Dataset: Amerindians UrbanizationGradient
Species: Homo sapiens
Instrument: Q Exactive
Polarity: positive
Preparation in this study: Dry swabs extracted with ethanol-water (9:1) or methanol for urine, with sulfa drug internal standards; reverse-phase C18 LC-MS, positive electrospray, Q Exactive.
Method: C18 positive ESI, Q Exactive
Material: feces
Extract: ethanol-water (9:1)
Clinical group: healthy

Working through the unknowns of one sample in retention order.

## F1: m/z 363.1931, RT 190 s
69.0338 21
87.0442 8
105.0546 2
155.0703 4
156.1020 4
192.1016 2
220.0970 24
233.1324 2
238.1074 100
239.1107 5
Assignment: Best ion formula, uncertain: C19H27N2O5+.
Chance of each structure for C19H26N2O5 [M+H]+: 10% O=C(NC1CCCCC1)NC1C2COC(O2)C(Oc2ccccc2)C1O; 90% not listed
Peak formulas, by exact mass: 238.1074: C12H16NO4+; 220.0970: C12H14NO3+; 156.1020: C8H14NO2+; 87.0442: C4H7O2+; 69.0338: C4H5O+

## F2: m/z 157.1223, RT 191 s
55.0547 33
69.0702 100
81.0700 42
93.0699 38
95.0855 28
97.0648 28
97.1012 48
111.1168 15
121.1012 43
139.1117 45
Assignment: [M+H]+ of C9H16O2; a weak lead is Delta-nonalactone, CCCCC1CCCC(=O)O1 or something close to it.
Chance of each structure for C9H16O2 [M+H]+: 28% Delta-nonalactone, CCCCC1CCCC(=O)O1; 14% -Nonanolactone, CCCCCC1CCC(=O)O1; 5% 3-Methyl-4-octanolide, CCCCC1OC(=O)CC1C; 3% 4-Hydroxynonenal, CCCCCC(O)C=CC=O; 50% not listed
Peak formulas, by exact mass: 139.1117: C9H15O+; 121.1012: C9H13+; 111.1168: C8H15+; 97.1012: C7H13+; 97.0648: C6H9O+; 95.0855: C7H11+; 93.0699: C7H9+; 81.0700: C6H9+; 69.0702: C5H9+; 55.0547: C4H7+

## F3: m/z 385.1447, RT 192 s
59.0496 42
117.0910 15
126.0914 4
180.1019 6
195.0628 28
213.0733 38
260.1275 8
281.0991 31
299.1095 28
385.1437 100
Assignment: Low-mass fragments fit 126.0914 C7H12NO+, 117.0910 C6H13O2+, 59.0496 C3H7O+.

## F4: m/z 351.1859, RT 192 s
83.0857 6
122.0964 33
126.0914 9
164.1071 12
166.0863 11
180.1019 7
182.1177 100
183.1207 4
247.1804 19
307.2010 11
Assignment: Low-mass fragments fit 164.1071 C10H14NO+, 126.0914 C7H12NO+, 122.0964 C8H12N+, 83.0857 C6H11+.

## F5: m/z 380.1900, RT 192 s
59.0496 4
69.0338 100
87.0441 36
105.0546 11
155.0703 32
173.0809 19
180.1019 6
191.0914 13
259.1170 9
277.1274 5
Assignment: Likely CC(O)CC(=O)OC(C)CC(=O)OC(C)CC(=O)OC(C)CC(=O)O (C16H26O9, [M+NH4]+).
Chance of each structure for C16H26O9 [M+NH4]+: 77% CC(O)CC(=O)OC(C)CC(=O)OC(C)CC(=O)OC(C)CC(=O)O; 23% not listed
Peak formulas, by exact mass: 277.1274: C12H21O7+; 259.1170: C12H19O6+; 191.0914: C8H15O5+; 180.1019: C10H14NO2+; 173.0809: C8H13O4+; 155.0703: C8H11O3+; 105.0546: C4H9O3+; 87.0441: C4H7O2+; 69.0338: C4H5O+

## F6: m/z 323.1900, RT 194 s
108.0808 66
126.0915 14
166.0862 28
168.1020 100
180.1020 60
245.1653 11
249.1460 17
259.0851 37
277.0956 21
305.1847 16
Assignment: Low-mass fragments fit 126.0915 C7H12NO+, 108.0808 C7H10N+.

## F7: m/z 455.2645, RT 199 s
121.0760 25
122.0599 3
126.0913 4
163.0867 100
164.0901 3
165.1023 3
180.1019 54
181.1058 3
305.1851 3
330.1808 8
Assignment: Best ion formula, uncertain: C24H39O8+. A better scan would help confirm this. Some main peaks are unassigned, so the spectrum may be mixed.

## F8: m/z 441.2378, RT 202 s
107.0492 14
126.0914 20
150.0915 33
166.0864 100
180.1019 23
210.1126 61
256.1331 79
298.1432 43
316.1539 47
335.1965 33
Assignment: Best ion formula, uncertain: C25H33N2O5+.
Peak formulas, by exact mass: 335.1965: C18H27N2O4+; 316.1539: C18H22NO4+; 298.1432: C18H20NO3+; 256.1331: C16H18NO2+; 210.1126: C11H16NO3+; 180.1019: C10H14NO2+; 166.0864: C9H12NO2+; 150.0915: C9H12NO+; 126.0914: C7H12NO+; 107.0492: C7H7O+
